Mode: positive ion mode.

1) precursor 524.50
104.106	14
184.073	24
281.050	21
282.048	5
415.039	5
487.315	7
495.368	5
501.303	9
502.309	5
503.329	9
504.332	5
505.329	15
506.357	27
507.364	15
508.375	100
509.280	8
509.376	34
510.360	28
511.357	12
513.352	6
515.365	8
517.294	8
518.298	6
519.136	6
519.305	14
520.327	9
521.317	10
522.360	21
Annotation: Likely siloxane background ion. A better scan would help confirm this. tR 18.7 min.

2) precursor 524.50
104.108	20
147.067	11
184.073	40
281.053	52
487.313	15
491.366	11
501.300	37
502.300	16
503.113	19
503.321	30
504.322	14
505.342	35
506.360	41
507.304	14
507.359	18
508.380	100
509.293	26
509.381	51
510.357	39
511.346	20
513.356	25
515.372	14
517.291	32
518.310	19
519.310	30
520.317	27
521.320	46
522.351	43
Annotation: Likely siloxane background ion. A better scan would help confirm this. tR 18.8 min.

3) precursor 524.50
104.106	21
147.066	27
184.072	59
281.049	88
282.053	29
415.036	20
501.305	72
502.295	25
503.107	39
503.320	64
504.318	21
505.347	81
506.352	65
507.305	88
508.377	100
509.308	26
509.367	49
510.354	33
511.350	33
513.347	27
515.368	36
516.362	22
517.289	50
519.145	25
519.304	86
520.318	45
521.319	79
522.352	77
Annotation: Likely siloxane background ion. A better scan would help confirm this. tR 18.9 min.

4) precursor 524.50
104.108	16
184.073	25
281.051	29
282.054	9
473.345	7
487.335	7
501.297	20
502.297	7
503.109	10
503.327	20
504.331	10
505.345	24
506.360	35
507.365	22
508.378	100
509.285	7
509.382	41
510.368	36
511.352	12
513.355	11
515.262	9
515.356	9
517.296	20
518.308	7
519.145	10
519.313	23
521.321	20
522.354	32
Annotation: Likely siloxane background ion. A better scan would help confirm this. tR 18.7 min.

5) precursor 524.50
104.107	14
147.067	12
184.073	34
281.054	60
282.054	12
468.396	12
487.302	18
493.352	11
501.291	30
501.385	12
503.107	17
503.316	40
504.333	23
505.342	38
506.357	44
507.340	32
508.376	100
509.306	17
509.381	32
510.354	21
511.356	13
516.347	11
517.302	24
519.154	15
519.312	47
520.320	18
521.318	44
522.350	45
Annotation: Likely siloxane background ion. A better scan would help confirm this. tR 18.8 min.

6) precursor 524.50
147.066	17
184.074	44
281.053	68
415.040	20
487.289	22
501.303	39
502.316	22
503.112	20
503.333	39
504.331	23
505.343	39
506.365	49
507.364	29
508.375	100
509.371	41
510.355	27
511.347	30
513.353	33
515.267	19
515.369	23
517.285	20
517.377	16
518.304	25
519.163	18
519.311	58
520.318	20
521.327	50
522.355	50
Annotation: Likely siloxane background ion. A better scan would help confirm this. tR 18.8 min.

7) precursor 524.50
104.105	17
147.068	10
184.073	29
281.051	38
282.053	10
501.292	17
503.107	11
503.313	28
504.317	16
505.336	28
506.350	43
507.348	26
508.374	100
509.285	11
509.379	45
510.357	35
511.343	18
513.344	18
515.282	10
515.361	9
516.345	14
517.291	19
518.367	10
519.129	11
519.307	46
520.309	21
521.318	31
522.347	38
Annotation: Likely siloxane background ion. A better scan would help confirm this. tR 18.8 min.

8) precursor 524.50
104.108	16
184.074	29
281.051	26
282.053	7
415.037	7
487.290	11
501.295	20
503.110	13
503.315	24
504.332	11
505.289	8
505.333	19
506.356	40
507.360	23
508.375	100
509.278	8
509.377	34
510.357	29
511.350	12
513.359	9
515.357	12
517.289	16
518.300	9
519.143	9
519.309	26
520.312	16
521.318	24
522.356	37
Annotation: Likely siloxane background ion. A better scan would help confirm this. tR 18.7 min.

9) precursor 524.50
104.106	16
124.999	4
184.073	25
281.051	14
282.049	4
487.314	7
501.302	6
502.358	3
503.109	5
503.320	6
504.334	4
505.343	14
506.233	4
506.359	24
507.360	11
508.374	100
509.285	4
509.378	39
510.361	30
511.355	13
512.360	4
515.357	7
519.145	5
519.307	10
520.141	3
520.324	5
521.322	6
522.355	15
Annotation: Likely siloxane background ion. A better scan would help confirm this. tR 18.7 min.

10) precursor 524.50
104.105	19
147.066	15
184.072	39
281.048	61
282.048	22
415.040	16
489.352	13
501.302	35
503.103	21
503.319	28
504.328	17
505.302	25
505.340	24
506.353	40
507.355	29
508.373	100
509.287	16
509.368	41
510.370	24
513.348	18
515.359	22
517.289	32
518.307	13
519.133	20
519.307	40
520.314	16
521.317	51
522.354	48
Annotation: Likely siloxane background ion. A better scan would help confirm this. tR 18.8 min.

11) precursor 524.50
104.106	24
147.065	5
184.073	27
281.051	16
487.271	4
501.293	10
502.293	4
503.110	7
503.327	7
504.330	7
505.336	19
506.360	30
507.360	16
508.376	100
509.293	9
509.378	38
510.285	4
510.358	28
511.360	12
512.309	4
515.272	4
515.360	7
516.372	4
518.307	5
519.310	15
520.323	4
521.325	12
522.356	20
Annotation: Likely siloxane background ion. A better scan would help confirm this. tR 18.7 min.

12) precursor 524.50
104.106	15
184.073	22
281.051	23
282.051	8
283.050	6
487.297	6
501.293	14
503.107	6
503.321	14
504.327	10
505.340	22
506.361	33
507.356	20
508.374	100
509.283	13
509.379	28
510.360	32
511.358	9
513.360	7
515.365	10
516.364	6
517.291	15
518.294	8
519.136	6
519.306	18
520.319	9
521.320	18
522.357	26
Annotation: Likely siloxane background ion. A better scan would help confirm this. tR 18.7 min.

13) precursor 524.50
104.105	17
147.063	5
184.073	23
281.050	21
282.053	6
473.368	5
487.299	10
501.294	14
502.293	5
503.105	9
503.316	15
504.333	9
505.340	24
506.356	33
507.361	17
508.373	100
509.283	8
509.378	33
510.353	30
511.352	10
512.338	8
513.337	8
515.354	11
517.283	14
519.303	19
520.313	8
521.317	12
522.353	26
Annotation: Likely siloxane background ion. A better scan would help confirm this. tR 18.7 min.

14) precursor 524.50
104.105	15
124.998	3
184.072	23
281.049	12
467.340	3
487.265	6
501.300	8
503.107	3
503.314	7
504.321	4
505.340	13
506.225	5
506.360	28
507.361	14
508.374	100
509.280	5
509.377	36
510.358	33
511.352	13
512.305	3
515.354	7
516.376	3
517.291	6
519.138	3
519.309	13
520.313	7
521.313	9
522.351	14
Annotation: Likely siloxane background ion. A better scan would help confirm this. tR 18.6 min.

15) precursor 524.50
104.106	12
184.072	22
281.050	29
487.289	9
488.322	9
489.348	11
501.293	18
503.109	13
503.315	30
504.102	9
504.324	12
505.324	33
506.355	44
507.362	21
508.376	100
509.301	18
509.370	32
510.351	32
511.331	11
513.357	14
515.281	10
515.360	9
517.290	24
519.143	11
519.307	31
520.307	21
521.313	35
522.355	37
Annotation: Likely siloxane background ion. A better scan would help confirm this. tR 18.8 min.

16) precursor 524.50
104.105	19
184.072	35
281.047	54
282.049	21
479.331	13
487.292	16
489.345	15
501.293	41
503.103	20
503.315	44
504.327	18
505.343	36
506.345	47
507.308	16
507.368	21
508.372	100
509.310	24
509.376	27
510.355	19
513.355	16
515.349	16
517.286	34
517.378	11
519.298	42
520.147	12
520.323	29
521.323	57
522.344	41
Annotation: Likely siloxane background ion. A better scan would help confirm this. tR 18.8 min.

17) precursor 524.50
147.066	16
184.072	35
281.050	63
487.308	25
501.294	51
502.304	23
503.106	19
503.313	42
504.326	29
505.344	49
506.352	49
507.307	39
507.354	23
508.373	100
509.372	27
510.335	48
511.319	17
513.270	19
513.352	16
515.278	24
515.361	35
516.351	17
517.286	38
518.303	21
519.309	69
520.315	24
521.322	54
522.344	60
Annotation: Likely siloxane background ion. A better scan would help confirm this. tR 18.8 min.

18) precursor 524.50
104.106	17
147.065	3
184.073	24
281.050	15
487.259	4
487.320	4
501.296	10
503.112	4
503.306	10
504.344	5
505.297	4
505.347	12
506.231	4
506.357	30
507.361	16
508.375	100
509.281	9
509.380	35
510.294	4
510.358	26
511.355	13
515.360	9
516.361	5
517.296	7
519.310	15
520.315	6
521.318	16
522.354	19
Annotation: Likely siloxane background ion. A better scan would help confirm this. tR 18.7 min.

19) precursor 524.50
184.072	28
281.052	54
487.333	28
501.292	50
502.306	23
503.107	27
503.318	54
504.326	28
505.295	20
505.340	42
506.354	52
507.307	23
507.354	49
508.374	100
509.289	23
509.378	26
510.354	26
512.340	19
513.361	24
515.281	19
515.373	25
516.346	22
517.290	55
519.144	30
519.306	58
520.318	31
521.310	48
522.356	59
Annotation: Likely siloxane background ion. A better scan would help confirm this. tR 18.8 min.

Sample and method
Organism or sample type: Homo sapiens
Mass spectrometer: TripleTOF 5600+
Study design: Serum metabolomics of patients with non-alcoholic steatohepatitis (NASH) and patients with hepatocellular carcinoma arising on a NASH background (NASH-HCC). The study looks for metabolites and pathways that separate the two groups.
Material: serum
Clinical group: NASH with hepatocellular carcinoma
Method: SWATH positive mode
Dataset: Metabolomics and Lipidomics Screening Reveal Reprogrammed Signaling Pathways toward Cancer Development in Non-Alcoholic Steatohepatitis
